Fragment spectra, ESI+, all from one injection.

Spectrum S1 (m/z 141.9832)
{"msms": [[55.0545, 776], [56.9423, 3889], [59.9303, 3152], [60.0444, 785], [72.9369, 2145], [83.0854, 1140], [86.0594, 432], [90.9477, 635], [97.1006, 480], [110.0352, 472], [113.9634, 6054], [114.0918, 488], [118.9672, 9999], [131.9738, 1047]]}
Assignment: Likely inorganic or metal-containing ion. (p = 0.80). Retention time: 425 s.

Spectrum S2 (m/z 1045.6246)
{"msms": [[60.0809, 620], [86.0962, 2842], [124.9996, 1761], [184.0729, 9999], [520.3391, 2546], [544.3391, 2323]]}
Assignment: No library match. Formula: undetermined. Fragments with one fitting formula: 86.0962 C5H12N+, 60.0809 C3H10N+. Retention time: 433 s.

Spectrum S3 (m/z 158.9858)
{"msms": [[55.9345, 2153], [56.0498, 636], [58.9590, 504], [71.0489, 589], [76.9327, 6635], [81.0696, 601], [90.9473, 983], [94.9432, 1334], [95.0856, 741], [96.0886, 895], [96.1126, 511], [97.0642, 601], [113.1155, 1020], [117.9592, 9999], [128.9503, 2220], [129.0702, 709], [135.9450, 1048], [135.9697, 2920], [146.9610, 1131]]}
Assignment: Likely inorganic or metal-containing ion. (p = 0.80). Retention time: 428 s.

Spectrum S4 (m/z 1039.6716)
{"msms": [[60.0809, 706, "C3H10N+"], [86.0962, 3066, "C5H12N+"], [124.9996, 1809, "C2H6O4P+"], [184.0729, 9999, "C5H15NO4P+"], [1039.6711, 3432, "C52H101N2O14P2+ (precursor)"]]}
Assignment: Ion formula probably C52H101N2O14P2+. Class: Glycerophospholipids. (p = 0.78). Retention time: 433 s.

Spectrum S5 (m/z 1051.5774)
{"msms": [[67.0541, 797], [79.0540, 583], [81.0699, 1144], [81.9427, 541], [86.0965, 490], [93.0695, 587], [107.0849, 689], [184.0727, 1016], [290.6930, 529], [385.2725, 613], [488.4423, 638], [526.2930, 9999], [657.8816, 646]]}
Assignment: The ion is C54H89N2O14P2+. Another ion of the same compound would help confirm this. Some main peaks are unassigned, so the spectrum may be mixed. Retention time: 438 s.

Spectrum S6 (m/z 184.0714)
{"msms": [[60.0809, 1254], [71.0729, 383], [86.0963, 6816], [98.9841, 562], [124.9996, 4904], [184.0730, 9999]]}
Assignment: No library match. Formula: undetermined. Fragments with one fitting formula: 86.0963 C5H12N+, 60.0809 C3H10N+. Retention time: 432 s.

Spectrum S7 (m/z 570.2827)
{"msms": [[60.0809, 1858, "C3H10N+"], [67.0542, 787, "C5H7+"], [71.0728, 465], [79.0540, 641, "C6H7+"], [86.0962, 5743, "C5H12N+"], [87.0995, 1711], [91.0539, 653, "C7H7+"], [93.0696, 556, "C7H9+"], [104.1067, 6898, "C5H14NO+"], [105.0699, 442, "C8H9+"], [105.1100, 1997], [124.9995, 3174, "C2H6O4P+"], [127.0036, 443], [184.0729, 9999, "C5H15NO4P+"], [185.0764, 3578], [186.0772, 1940], [385.2731, 1665, "C25H37O3+"]]}
Assignment: Tentatively the lipid LPS 22:6 (C28H44NO9P, [M+H]+). (p = 0.54). Retention time: 437 s.

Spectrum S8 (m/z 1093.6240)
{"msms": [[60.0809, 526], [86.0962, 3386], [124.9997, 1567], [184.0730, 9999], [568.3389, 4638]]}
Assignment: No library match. Formula: undetermined. Fragments with one fitting formula: 86.0962 C5H12N+, 60.0809 C3H10N+. Retention time: 431 s.

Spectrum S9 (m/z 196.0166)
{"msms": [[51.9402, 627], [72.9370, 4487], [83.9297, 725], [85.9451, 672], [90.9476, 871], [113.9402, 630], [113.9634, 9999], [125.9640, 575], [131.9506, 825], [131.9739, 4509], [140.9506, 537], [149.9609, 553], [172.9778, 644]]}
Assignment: Likely inorganic or metal-containing ion. (p = 0.80). Retention time: 425 s.

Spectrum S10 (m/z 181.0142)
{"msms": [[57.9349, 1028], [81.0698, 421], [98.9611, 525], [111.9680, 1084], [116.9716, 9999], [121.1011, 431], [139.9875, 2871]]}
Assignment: Likely inorganic or metal-containing ion. (p = 0.80). Retention time: 428 s.

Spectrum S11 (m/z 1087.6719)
{"msms": [[60.0809, 735, "C3H10N+"], [86.0962, 3169, "C5H12N+"], [124.9996, 1892, "C2H6O4P+"], [184.0729, 9999, "C5H15NO4P+"], [1087.6700, 2734, "C56H101N2O14P2+ (precursor)"]]}
Assignment: Probably LPC 20:4, C28H50NO7P, as [2M+H]+. Another ion of the same compound would help confirm this. (p = 0.81). Retention time: 433 s.

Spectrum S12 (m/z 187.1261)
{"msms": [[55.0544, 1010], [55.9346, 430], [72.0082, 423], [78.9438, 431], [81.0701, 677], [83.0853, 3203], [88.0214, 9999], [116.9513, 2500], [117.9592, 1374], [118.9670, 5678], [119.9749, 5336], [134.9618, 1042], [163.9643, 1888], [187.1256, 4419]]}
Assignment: [M+H]+ of C9H18N2S, probably 3-cyclohexyl-1,1-dimethylthiourea, CN(C)C(=S)NC1CCCCC1. Retention time: 429 s.

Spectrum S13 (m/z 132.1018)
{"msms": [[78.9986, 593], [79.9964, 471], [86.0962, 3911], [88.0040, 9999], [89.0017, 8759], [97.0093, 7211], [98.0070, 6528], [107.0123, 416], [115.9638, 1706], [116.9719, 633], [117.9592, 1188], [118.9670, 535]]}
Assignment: The ion is C6H14NO2+. Some main peaks are unassigned, so the spectrum may be mixed. Retention time: 427 s.

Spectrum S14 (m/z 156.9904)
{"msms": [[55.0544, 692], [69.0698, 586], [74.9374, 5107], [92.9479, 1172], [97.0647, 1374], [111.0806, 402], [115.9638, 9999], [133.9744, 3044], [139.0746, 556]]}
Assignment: Likely inorganic or metal-containing ion. (p = 0.80). Retention time: 435 s.

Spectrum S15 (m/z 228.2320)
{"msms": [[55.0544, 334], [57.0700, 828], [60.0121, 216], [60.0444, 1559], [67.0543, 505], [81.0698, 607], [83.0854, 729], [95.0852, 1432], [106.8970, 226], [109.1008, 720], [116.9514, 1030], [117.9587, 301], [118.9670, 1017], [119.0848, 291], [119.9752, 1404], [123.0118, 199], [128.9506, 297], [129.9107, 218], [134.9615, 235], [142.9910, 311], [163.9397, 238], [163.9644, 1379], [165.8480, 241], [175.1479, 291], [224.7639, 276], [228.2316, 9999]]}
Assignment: Likely formula C14H29NO ([M+H]+, ion C14H30NO+). Retention time: 426 s.

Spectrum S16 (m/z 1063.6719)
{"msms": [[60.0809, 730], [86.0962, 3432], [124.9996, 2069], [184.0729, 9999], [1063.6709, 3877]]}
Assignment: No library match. Formula: undetermined. Fragments with one fitting formula: 86.0962 C5H12N+, 60.0809 C3H10N+. Retention time: 433 s.

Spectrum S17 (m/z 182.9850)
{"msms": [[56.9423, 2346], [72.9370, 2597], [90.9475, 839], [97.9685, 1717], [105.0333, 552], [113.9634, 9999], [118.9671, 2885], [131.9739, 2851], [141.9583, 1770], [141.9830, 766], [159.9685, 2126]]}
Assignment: Likely inorganic or metal-containing ion. (p = 0.80). Retention time: 426 s.

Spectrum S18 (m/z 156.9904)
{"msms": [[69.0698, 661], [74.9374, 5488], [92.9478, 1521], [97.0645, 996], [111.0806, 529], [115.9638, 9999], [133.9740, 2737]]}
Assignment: Likely inorganic or metal-containing ion. (p = 0.80). Retention time: 428 s.

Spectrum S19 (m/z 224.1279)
{"msms": [[56.9422, 293], [58.0652, 1555, "C3H8N+"], [60.0808, 805, "C3H10N+"], [72.9370, 345], [79.0540, 1931, "C6H7+"], [84.9375, 278], [91.0540, 1130, "C7H7+"], [93.0697, 6391, "C7H9+"], [95.0489, 393, "C6H7O+"], [96.9379, 270], [97.9685, 602], [102.9479, 492], [113.9635, 2805], [114.9479, 699], [119.0491, 446, "C8H7O+"], [121.0647, 2167, "C8H9O+"], [131.9738, 579], [132.9583, 372], [137.9636, 414], [141.9584, 1653], [153.9590, 419], [155.9741, 2490], [156.9825, 1179], [159.9688, 2046], [165.0543, 4174, "C9H9O3+ (C3H9N lost)"], [177.9558, 1249], [200.9718, 1783], [224.1275, 9999, "C12H18NO3+ (precursor)"]]}
Assignment: Ion formula probably C12H18NO3+. (p = 0.81). Retention time: 426 s.

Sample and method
Species: Mus musculus
MS platform: Q Exactive
Title: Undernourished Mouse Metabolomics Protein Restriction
